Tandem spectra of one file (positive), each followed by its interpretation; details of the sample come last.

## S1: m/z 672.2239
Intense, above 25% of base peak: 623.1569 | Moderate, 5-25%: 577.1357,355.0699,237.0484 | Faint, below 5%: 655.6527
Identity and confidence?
Reads as siloxane background ion. This scan alone may not settle the call. RT = 833 s

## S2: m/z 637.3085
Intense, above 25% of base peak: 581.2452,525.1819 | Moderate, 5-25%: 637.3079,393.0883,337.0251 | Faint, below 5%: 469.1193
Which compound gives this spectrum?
Precursor loses C4H8 to 581.2452. Ranked ion formulas (unconfirmed): C29H49O15+ (score 0.89, explains 93%). If right, neutral C29H48O15, [M+H]+. Assuming C29H49O15+: peaks explained: 581.2452 C25H41O15+, 525.1819 C21H33O15+, 469.1193 C17H25O15+, 393.0883 C11H21O15+, 337.0251 C7H13O15+. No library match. RT = 519 s

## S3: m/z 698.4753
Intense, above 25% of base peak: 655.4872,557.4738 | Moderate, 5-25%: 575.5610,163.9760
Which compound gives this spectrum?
The ion is C36H70NNaO8P+. This scan alone may not settle the call. Much of the strong signal is not assigned to this ion. RT = 1074 s

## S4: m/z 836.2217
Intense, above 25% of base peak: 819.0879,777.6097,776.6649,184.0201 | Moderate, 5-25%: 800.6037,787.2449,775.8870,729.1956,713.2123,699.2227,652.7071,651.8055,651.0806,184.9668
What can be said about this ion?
Reads as siloxane background ion. This scan alone may not settle the call. RT = 1190 s

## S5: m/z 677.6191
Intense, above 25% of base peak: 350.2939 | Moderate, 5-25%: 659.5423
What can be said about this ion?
The ion is C40H82N2NaO4+. Another ion of the same compound would help confirm this. RT = 644 s

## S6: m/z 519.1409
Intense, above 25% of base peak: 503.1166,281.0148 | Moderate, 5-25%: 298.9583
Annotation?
Reads as siloxane background ion. This scan alone may not settle the call. RT = 1114 s

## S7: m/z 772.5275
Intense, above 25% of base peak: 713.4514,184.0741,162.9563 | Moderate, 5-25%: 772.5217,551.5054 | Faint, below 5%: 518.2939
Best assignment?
Probably PE O-38:6, C43H76NO7P, as [M+Na]+. Another ion of the same compound would help confirm this. RT = 1200 s.
Peak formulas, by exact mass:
551.5054 C35H67O4+
713.4514 C40H67NaO7P+ (C3H9N lost)
772.5217 C43H76NNaO7P+ precursor

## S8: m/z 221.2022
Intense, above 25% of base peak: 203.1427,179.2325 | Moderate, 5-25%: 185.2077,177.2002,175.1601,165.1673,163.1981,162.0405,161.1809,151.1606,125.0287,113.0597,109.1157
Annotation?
Precursor loses C2H6O to 175.1601, C2H4O2 to 161.1809. No formula scored well. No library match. RT = 882 s

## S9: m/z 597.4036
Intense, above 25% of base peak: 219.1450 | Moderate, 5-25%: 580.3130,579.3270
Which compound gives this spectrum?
Tentatively Cn1c(=O)n(Cc2cc(C(C)(C)C)c(O)c(C(C)(C)C)c2)c(=O)n(Cc2cc(C(C)(C)C)c(O)c(C(C)(C)C)c2)c1=O (C34H49N3O5, [M+NH4]+). Another ion of the same compound would help confirm this. RT = 553 s.
Peak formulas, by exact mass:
219.1450 C8H19N4O3+

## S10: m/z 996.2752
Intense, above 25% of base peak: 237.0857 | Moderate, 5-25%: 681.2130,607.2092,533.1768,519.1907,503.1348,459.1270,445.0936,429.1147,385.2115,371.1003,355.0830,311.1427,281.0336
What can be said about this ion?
Reads as siloxane background ion. This scan alone may not settle the call. RT = 1416 s

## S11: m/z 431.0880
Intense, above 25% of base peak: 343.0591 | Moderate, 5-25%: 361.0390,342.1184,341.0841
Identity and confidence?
Ranked ion formulas (unconfirmed): C15H19N4O9S+ (score 0.31, explains 85%). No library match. RT = 970 s

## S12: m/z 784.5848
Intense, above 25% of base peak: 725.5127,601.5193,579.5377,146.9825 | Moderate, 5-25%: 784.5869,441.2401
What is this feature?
Ion formula probably C42H84NNaO8P+. Class: Glycerophospholipids. RT = 1304 s.
Peak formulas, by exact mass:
146.9825 C2H5NaO4P+
441.2401 C21H39NaO6P+
725.5127 C39H75NaO8P+ (C3H9N lost)
784.5869 C42H84NNaO8P+ precursor

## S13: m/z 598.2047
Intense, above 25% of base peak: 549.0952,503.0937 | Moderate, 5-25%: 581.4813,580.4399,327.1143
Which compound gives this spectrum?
Reads as siloxane background ion. This scan alone may not settle the call. RT = 735 s

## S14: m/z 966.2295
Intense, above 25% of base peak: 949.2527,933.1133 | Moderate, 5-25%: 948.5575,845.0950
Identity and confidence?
Reads as siloxane background ion. This scan alone may not settle the call. RT = 1392 s

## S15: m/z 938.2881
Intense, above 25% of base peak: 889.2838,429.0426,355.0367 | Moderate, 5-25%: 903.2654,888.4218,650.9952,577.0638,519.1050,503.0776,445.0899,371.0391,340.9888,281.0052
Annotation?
Reads as siloxane background ion. This scan alone may not settle the call. RT = 1209 s

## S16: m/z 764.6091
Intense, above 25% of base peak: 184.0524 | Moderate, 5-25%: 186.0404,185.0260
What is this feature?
Ion formula probably C42H85NO8P+. What was isolated is the M+2 isotope of that ion. RT = 1304 s

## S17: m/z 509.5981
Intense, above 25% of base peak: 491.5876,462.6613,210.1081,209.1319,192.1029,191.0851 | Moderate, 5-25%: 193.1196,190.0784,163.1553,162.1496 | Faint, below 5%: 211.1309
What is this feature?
Precursor loses H2O to 491.5876. Low-mass fragments fit 163.1553 C6H19N4O+, 162.1496 C8H20NO2+. No formula scored well. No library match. RT = 463 s

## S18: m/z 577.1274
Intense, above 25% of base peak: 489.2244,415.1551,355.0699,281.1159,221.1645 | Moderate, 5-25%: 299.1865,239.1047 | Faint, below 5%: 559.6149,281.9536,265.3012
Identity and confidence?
Reads as siloxane background ion. This scan alone may not settle the call. RT = 1215 s

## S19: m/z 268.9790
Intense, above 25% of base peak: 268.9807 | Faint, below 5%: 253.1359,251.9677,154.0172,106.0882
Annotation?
Reads as inorganic or metal-containing ion. This scan alone may not settle the call. RT = 1215 s

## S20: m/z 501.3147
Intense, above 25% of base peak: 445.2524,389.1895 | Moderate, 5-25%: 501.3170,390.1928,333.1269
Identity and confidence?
C30H46O4P+; most likely C30H45O4P as [M+H]+. No structure assigned. RT = 674 s.
Peak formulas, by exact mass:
333.1269 C18H22O4P+
389.1895 C22H30O4P+
445.2524 C26H38O4P+ (C4H8 lost)
501.3170 C30H46O4P+ precursor
Possible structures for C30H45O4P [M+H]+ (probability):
22% CC1c2cc(C(C)(C)C)cc(C(C)(C)C)c2OP(=O)(O)Oc2c1cc(C(C)(C)C)cc2C(C)(C)C
6% Cc1c(C(C)(C)C)cc(C(C)(C)C)c2c1-c1c(C)c(C(C)(C)C)cc(C(C)(C)C)c1OP(=O)(O)O2
4% CC(C)(C)c1cc2c(c(C(C)(C)C)c1)OP(=O)(O)Oc1c(cc(C(C)(C)C)cc1C(C)(C)C)CC2
68% not listed

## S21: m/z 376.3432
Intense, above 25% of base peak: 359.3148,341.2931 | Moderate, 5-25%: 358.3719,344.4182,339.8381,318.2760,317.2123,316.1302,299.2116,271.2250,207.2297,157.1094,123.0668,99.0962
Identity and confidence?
Ion formula probably C21H46NO4+. RT = 696 s.
Peak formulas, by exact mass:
359.3148 C21H43O4+ (NH3 lost)

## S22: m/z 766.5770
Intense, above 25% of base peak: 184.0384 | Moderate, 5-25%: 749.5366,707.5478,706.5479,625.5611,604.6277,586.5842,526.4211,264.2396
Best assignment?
Ion formula probably C44H81NO7P+. This scan alone may not settle the call. RT = 1167 s

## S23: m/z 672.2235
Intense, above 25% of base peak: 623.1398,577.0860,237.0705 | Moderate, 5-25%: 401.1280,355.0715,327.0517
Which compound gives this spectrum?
Reads as siloxane background ion. This scan alone may not settle the call. RT = 862 s

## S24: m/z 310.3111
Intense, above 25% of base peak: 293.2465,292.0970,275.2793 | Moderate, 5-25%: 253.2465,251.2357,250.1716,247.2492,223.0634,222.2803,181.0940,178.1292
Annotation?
Ion formula probably C20H40NO+. Another ion of the same compound would help confirm this. RT = 650 s

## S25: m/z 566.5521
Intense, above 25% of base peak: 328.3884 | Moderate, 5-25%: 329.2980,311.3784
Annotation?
Ion formula probably C36H72NO3+. RT = 1394 s

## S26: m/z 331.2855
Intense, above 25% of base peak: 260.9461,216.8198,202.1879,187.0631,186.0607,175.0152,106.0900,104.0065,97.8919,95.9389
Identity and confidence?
Ion formula probably C19H39O4+. This scan alone may not settle the call. RT = 570 s

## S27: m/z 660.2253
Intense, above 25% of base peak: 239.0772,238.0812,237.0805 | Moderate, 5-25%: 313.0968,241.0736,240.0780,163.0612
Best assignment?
Ranked ion formulas (unconfirmed): C23H44NNaO17P+ (score 0.08, explains 100%). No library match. RT = 987 s

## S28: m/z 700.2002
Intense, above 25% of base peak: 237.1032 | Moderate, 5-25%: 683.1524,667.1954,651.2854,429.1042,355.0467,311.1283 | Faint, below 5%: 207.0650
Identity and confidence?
Reads as siloxane background ion. This scan alone may not settle the call. RT = 1161 s

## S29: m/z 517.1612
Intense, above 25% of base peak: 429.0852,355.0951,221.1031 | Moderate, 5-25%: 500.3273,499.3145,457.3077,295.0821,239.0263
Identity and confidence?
Reads as siloxane background ion. This scan alone may not settle the call. RT = 925 s

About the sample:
Organism or sample type: Homo sapiens
Instrument: LTQ Velos ETD
Preparation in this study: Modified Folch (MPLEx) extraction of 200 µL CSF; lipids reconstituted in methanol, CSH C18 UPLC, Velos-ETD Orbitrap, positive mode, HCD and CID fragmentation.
Material: cerebrospinal fluid
Clinical group: reference population (no known metabolic disease)
Method: lipidomics LC-MS/MS positive mode
Data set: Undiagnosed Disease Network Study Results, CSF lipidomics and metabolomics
